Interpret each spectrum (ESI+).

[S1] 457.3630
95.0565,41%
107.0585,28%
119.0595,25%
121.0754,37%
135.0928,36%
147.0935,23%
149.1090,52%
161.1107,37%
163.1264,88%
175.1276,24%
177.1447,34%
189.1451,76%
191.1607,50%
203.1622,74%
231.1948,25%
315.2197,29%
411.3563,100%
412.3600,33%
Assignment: Neutral losses: CH2O2 to 411.3563. Formula: undetermined. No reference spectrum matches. Retention 355 s.

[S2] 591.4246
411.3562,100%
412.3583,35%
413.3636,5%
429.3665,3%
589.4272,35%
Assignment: Ion formula probably C35H59O7+. This scan alone may not settle the call. Some main peaks are unassigned, so the spectrum may be mixed. Retention 360 s.

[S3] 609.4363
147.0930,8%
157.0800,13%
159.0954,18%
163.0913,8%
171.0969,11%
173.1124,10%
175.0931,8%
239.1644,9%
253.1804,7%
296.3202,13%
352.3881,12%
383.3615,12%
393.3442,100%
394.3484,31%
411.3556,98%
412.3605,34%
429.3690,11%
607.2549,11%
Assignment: Ion formula probably C35H61O8+. This ion alone may not settle the call. Retention 368 s.

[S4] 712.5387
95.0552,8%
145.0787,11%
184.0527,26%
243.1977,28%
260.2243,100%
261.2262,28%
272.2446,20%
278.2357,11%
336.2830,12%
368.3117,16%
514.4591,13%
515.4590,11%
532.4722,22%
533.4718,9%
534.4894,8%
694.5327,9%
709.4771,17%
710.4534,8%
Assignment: Ion formula probably C40H74NO9+. This scan alone may not settle the call. Retention 371 s.

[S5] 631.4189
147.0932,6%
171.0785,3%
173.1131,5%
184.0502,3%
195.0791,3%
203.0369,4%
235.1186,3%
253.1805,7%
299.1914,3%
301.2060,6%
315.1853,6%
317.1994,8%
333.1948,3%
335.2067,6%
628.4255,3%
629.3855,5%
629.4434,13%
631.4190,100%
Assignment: Ion formula probably C35H60NaO8+. This scan alone may not settle the call. Retention 372 s.

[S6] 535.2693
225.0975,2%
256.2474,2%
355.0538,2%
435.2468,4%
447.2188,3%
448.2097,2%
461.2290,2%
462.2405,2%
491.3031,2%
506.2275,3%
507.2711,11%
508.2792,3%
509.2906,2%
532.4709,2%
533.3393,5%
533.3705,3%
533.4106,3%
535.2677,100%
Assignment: Ion formula probably C30H40NaO7+. This scan alone may not settle the call. Retention 378 s.

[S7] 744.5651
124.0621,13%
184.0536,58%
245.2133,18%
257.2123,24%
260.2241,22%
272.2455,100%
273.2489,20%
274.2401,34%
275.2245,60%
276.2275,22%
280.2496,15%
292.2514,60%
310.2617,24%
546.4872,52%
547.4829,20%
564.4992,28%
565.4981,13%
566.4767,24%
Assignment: Ion formula probably C41H78NO10+. Retention 383 s.

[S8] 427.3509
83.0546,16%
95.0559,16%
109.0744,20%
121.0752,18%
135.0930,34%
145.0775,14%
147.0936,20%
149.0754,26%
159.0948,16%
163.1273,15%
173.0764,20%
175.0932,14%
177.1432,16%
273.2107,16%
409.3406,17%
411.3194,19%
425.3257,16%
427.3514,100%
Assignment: Neutral losses: H2O to 409.3406. Formula: undetermined. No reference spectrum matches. Retention 391 s.

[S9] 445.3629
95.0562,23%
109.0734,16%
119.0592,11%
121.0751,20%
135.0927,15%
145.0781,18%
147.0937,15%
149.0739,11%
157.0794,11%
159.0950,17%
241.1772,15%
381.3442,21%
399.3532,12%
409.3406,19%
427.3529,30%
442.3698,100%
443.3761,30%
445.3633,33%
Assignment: Neutral losses: 2 H2O to 409.3406. Formula: undetermined. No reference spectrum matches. Retention 393 s.

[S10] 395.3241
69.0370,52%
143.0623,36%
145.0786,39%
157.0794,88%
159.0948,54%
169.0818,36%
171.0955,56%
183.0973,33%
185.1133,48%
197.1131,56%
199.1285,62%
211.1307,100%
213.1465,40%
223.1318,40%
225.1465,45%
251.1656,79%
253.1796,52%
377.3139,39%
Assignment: Neutral losses: H2O to 377.3139. Formula: undetermined. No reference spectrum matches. Retention 393 s.

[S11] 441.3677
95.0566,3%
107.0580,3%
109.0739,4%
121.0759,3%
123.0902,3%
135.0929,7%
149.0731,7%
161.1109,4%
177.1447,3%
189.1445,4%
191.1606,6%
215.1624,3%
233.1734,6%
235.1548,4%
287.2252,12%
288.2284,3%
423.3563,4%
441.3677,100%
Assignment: Neutral losses: H2O to 423.3563. Fragments with one fitting formula: 121.0759 C7H9N2+. Formula: undetermined. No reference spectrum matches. Retention 394 s.

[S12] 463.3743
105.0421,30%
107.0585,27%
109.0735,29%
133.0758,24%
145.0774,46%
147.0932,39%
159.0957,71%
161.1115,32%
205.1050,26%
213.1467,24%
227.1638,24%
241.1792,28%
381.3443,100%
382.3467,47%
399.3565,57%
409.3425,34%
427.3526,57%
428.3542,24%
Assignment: Neutral losses: 2 H2O to 427.3526, 3 H2O to 409.3425, CH2O2 + H2O to 399.3565. Fragments with one fitting formula: 133.0758 C8H9N2+. Formula: undetermined. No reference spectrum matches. Retention 396 s.

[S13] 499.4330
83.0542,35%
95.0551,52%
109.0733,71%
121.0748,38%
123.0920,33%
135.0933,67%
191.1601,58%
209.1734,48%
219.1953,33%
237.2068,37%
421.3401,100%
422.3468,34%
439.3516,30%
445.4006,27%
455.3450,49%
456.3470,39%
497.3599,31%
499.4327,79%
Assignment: Neutral losses: 3 H2O to 445.4006. Fragments with one fitting formula: 123.0920 C7H11N2+. Formula: undetermined. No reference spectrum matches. Retention 401 s.

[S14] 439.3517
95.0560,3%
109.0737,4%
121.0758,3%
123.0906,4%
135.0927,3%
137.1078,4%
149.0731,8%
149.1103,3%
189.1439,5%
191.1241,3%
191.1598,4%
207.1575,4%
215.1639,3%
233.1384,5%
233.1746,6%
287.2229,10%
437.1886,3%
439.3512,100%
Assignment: Fragments with one fitting formula: 121.0758 C7H9N2+. Formula: undetermined. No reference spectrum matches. Retention 403 s.

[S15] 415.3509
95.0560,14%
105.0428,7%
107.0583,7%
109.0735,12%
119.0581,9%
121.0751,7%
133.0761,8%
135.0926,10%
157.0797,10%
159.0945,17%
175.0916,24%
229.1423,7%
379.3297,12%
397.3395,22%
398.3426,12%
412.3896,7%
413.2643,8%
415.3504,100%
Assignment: Neutral losses: H2O to 397.3395, 2 H2O to 379.3297. Fragments with one fitting formula: 133.0761 C8H9N2+. Formula: undetermined. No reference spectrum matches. Retention 407 s.

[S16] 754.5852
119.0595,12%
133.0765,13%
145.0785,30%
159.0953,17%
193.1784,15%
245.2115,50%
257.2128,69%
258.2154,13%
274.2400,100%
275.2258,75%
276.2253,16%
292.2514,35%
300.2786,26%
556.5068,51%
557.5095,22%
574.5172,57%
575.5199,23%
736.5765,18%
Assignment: Fragments with one fitting formula: 133.0765 C8H9N2+. Formula: undetermined. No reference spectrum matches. Retention 409 s.

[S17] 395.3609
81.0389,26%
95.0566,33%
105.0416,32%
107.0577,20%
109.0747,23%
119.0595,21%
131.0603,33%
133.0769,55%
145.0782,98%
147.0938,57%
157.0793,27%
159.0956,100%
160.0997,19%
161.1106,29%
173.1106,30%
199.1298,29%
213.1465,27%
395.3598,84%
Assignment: Fragments with one fitting formula: 131.0603 C8H7N2+. Formula: undetermined. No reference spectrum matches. Retention 410 s.

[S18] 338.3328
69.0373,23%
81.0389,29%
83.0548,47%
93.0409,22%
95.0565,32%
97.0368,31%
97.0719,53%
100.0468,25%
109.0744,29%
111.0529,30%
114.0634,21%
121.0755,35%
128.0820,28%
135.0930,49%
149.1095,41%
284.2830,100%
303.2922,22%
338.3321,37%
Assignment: Fragments with one fitting formula: 128.0820 C5H10N3O+, 121.0755 C7H9N2+. Formula: undetermined. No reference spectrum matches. Retention 411 s.

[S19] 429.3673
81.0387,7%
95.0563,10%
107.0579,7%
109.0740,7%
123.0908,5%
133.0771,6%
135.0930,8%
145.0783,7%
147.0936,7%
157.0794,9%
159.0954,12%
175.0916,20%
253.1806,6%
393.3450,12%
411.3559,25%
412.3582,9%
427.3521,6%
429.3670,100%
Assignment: Neutral losses: H2O to 411.3559, 2 H2O to 393.3450. Formula: undetermined. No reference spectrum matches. Retention 415 s.

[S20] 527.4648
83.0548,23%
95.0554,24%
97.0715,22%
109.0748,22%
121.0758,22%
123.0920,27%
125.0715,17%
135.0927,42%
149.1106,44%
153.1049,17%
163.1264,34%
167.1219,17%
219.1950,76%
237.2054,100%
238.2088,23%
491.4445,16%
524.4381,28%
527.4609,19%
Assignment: Fragments with one fitting formula: 123.0920 C7H11N2+, 121.0758 C7H9N2+. Formula: undetermined. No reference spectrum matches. Retention 420 s.

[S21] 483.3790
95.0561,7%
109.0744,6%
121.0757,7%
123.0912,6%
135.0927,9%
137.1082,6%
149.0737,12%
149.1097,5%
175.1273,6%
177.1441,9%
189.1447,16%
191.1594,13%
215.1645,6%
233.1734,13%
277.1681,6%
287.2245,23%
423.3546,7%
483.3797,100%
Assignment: Fragments with one fitting formula: 123.0912 C7H11N2+, 121.0757 C7H9N2+. Formula: undetermined. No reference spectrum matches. Retention 423 s.

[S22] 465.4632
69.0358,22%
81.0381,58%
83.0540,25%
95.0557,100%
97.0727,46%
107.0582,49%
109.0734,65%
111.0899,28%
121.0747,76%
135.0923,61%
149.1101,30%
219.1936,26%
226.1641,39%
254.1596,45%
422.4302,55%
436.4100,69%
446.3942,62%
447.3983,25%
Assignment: Formula: undetermined. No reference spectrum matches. Retention 431 s.

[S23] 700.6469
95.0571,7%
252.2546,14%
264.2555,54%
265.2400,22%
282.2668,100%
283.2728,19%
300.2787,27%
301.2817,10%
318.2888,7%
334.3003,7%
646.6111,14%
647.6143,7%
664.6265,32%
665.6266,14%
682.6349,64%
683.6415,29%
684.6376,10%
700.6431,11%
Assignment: Ion formula probably C42H86NO6+. This scan alone may not settle the call. Retention 442 s.

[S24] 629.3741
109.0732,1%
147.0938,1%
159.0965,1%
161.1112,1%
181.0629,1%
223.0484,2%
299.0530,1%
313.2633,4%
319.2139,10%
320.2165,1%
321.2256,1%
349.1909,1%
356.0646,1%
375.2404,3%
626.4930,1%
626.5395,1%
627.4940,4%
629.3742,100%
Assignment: Ion formula probably C38H55NaO4P+. This ion alone may not settle the call. Retention 467 s.

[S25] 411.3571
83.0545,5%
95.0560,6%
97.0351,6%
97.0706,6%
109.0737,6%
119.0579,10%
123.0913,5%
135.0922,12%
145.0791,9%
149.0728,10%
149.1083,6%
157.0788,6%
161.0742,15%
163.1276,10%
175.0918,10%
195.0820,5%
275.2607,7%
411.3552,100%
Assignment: Fragments with one fitting formula: 123.0913 C7H11N2+. Formula: undetermined. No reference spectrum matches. Retention 471 s.

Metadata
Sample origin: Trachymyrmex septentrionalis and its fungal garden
Instrument: impact HD
Extract: dichloromethane:methanol 2:1
Latitude and longitude as deposited: 34.59 N, 78.45 W
Material: fungus garden
Title: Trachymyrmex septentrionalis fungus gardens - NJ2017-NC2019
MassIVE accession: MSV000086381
